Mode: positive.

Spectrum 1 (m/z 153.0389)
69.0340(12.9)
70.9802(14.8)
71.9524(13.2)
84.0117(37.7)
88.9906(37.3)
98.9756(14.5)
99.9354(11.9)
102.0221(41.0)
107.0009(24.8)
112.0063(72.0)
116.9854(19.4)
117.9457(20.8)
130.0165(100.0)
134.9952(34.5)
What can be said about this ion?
Fragments with one fitting formula: 69.0340 C4H5O+. No confident formula. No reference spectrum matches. tR 71 s.

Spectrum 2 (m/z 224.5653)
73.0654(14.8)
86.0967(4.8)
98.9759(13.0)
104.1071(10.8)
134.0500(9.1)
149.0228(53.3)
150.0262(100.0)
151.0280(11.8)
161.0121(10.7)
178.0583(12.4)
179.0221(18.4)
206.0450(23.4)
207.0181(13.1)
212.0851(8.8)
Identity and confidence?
No confident formula. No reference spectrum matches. tR 90 s.

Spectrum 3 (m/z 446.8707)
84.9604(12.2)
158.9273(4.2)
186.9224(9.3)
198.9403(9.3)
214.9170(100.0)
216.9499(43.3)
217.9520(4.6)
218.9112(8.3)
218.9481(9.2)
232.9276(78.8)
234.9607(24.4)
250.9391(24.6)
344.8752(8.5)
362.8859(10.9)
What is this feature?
Likely inorganic or metal-containing ion. tR 69 s.

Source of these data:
Organisms in the study include: Bacteria, Fungi
Acquired on: Q Exactive Plus
Preparation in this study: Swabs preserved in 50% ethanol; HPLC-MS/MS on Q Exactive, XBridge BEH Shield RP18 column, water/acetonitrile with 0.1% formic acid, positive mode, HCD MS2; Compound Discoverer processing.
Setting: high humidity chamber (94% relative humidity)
Material: building material coupon swab
Data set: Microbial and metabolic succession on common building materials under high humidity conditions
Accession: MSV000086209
